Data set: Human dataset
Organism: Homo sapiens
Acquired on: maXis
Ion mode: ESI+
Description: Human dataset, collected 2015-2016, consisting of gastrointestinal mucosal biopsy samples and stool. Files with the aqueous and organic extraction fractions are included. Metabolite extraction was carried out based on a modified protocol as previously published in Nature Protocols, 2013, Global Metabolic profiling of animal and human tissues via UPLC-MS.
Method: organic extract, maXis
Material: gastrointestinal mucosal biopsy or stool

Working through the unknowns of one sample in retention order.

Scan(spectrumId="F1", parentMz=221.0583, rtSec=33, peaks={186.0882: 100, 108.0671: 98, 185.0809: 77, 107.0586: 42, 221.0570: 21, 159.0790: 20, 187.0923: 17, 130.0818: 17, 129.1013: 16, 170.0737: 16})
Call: Ion formula probably C10H10ClN4+.

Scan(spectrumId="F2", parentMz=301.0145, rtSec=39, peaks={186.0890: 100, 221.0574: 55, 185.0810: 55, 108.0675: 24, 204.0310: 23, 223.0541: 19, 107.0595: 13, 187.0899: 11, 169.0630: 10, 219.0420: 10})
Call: Precursor loses SO3 to 221.0574. Tentative formulas, best first: C10H10ClN4O3S+ (score 0.18, explains 63%). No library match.

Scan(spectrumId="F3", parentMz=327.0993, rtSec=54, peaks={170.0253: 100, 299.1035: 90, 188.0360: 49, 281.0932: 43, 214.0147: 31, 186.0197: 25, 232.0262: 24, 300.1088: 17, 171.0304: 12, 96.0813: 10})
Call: Precursor loses CO to 299.1035, CH2O2 to 281.0932. Small ions: 96.0813 C6H10N+. No confident formula. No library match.

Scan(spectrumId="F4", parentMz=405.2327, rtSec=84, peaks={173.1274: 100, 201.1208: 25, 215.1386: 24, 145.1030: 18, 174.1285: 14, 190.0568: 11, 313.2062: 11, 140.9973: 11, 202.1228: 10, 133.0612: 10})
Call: No confident formula. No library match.

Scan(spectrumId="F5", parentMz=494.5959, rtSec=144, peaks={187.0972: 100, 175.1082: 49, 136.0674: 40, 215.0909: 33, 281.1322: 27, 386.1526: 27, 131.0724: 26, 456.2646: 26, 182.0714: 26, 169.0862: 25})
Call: Small ions: 169.0862 C9H13O3+. No confident formula. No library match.

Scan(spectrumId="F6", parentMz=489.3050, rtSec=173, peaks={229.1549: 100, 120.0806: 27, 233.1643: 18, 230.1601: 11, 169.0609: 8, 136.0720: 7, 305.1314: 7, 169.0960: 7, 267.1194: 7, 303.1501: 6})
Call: C26H41N4O5+; most likely C26H40N4O5 as [M+H]+. No structure assigned. Estimated probability 0.77.
Peaks: 120.0806: C8H10N+ | 136.0720: C3H10N3O3+ | 169.0609: C7H9N2O3+ | 169.0960: C8H13N2O2+ | 229.1549: C11H21N2O3+ | 233.1643: C14H21N2O+

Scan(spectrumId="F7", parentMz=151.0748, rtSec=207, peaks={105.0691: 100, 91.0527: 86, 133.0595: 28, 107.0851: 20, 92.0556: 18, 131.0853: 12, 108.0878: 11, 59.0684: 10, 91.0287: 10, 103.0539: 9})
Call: Ion formula C9H11O2+; adduct and structure open. This scan alone may not settle the call.

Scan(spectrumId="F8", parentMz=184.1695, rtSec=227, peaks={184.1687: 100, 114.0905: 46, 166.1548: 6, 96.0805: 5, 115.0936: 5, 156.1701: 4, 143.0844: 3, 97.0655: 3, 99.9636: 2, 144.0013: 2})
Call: C11H22NO+; most likely C11H21NO as [M+H]+. No structure assigned. Estimated probability 0.76.
Peaks: 96.0805: C6H10N+ (C5H12O lost) | 114.0905: C6H12NO+ (C5H10 lost) | 184.1687: C11H22NO+ (precursor)

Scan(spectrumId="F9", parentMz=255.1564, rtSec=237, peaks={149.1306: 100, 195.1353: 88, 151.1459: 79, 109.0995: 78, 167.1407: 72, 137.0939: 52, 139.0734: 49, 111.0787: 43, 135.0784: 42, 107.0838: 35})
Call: Ion formula probably C12H24NaO4+. This scan alone may not settle the call. Estimated probability 0.78.
Peaks: 135.0784: C7H12NaO+ | 137.0939: C7H14NaO+ | 139.0734: C6H12NaO2+ | 167.1407: C9H20NaO+ (C3H4O3 lost) | 195.1353: C10H20NaO2+ (C2H4O2 lost)

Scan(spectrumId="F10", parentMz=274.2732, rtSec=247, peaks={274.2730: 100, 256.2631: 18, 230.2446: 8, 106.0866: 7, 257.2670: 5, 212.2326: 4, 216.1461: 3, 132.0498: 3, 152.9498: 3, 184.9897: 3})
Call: Ion formula C16H36NO2+; adduct and structure open.

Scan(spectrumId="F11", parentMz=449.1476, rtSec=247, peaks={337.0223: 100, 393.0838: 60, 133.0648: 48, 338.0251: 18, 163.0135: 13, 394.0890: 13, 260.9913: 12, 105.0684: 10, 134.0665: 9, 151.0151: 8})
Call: Ion formula probably C19H31O8P2+. This scan alone may not settle the call. Estimated probability 0.69.
Candidates for C19H30O8P2 [M+H]+, with the chance of each: CC(C)(C)c1ccc(OP2(=O)OCC3(COP(=O)(O)OC3)CO2)c(C(C)(C)C)c1: 0.32 | something else: 0.68
Peaks: 133.0648: C9H9O+ | 151.0151: C4H8O4P+ | 260.9913: C5H11O8P2+ | 337.0223: C11H15O8P2+ | 393.0838: C15H23O8P2+ (C4H8 lost)

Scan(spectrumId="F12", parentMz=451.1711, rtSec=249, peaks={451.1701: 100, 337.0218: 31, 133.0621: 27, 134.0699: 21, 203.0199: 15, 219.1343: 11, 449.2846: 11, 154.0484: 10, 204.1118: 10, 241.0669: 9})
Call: Ion formula probably C24H28NaO7+. Another ion of the same compound would help confirm this.

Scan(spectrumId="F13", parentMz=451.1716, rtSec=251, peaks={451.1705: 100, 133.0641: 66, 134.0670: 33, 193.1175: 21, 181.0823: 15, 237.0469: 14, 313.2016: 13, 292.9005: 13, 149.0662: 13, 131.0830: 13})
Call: Ion formula C24H28NaO7+; adduct and structure open. Another ion of the same compound would help confirm this.

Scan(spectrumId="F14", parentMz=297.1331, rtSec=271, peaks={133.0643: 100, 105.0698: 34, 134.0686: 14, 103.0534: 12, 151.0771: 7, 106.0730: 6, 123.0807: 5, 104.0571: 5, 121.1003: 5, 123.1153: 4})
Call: C15H21O6+; most likely C15H20O6 as [M+H]+. No structure assigned. This scan alone may not settle the call. Estimated probability 0.72.
Peaks: 103.0534: C8H7+ | 105.0698: C8H9+ | 121.1003: C9H13+ | 123.0807: C8H11O+ | 133.0643: C9H9O+

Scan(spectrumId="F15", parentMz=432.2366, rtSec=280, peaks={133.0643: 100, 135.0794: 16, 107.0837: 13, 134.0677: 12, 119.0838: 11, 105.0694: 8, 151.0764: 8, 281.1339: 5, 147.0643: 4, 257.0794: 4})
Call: Ion formula probably C24H34NO6+. Estimated probability 0.55.
Peaks: 105.0694: C8H9+ | 133.0643: C9H9O+ | 135.0794: C9H11O+ | 147.0643: C6H11O4+ | 257.0794: C15H13O4+
